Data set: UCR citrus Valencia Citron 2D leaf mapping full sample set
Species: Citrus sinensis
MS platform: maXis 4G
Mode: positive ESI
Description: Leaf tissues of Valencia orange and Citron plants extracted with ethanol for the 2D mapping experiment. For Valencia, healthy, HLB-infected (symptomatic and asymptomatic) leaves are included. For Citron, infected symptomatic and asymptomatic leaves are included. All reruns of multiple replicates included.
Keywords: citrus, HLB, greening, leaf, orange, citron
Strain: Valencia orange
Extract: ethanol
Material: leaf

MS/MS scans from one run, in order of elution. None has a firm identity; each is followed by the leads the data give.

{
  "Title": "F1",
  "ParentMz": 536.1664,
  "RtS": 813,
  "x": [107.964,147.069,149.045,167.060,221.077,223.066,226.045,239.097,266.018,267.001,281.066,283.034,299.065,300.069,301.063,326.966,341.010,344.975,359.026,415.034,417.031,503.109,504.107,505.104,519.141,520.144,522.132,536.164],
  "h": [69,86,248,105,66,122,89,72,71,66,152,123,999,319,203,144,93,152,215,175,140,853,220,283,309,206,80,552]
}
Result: Reads as siloxane background ion. A better scan would help confirm this. (p = 0.93)

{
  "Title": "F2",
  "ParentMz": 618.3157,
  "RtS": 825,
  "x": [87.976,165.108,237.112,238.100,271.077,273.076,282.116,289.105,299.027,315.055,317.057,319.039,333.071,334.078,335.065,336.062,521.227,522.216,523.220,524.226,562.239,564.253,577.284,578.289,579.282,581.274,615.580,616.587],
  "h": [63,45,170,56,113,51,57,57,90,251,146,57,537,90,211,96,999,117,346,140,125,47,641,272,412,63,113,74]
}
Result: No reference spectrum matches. Ranked ion formulas (unconfirmed): C29H48NO13+, score 0.08.

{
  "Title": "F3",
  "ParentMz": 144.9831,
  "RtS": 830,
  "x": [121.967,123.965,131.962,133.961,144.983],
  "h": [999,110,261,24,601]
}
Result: Reads as inorganic or metal-containing ion. A better scan would help confirm this. (p = 0.68)

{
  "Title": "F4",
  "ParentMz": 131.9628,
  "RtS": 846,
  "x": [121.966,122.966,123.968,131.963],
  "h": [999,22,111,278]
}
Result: Reads as inorganic or metal-containing ion. A better scan would help confirm this. (p = 0.72)

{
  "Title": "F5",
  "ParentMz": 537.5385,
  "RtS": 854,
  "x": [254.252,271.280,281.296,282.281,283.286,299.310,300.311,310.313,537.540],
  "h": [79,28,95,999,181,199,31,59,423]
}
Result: Ion formula C34H69N2O2+; adduct and structure open. A better scan would help confirm this.

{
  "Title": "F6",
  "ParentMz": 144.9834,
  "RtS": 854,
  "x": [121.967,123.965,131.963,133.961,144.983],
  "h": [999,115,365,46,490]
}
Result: Tentative composition C5H2N2NaS+. The call may need more than this one scan. Some main peaks are unassigned, so the spectrum may be mixed.

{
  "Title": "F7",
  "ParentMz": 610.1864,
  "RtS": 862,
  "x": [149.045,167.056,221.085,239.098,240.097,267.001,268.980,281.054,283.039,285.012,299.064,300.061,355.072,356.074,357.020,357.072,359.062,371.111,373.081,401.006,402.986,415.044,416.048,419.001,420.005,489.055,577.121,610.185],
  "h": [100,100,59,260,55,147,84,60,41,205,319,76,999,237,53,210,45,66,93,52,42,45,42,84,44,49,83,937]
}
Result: Reads as siloxane background ion. (p = 0.95)

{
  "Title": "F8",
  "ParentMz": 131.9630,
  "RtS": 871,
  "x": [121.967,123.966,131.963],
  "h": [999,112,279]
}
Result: Reads as inorganic or metal-containing ion. A better scan would help confirm this. (p = 0.60)

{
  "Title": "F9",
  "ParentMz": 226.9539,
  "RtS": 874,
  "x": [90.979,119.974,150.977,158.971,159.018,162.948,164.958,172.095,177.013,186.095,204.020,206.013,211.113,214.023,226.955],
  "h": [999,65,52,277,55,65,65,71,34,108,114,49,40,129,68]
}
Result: Reads as inorganic or metal-containing ion. A better scan would help confirm this. (p = 0.78)

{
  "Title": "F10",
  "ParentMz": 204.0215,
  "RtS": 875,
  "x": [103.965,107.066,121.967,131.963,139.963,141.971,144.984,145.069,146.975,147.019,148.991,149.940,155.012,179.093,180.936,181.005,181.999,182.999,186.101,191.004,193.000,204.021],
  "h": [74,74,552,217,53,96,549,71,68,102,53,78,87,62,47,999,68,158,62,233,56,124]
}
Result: Reads as inorganic or metal-containing ion. A better scan would help confirm this. (p = 0.73)

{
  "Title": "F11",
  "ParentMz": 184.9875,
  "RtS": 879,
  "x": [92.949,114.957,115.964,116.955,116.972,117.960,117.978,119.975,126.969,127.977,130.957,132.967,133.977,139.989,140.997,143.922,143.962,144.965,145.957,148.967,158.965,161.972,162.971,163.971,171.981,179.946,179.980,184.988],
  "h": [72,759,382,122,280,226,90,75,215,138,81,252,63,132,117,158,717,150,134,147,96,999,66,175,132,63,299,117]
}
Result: Reads as inorganic or metal-containing ion. (p = 0.80)

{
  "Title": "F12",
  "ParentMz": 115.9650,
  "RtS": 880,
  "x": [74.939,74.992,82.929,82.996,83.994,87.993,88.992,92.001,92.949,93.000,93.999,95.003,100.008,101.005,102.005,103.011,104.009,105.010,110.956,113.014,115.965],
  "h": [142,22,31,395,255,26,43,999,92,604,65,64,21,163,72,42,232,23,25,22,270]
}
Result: Reads as inorganic or metal-containing ion. A better scan would help confirm this. (p = 0.77)

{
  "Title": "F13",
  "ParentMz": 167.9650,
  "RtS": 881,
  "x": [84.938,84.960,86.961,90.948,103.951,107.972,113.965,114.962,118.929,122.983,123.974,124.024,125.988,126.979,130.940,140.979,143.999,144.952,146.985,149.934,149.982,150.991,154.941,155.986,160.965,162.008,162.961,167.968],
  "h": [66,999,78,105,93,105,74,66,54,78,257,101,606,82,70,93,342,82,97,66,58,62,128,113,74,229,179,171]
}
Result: Reads as inorganic or metal-containing ion. (p = 0.80)

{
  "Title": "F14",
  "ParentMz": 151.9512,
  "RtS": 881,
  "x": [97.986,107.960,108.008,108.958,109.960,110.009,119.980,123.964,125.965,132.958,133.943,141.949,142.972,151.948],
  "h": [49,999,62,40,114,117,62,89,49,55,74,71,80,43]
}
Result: Reads as inorganic or metal-containing ion. (p = 0.80)

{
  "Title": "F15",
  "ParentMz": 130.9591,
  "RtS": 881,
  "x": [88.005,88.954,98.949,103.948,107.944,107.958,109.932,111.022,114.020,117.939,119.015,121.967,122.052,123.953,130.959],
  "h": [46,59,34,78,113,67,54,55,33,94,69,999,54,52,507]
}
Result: Reads as inorganic or metal-containing ion. A better scan would help confirm this. (p = 0.52)
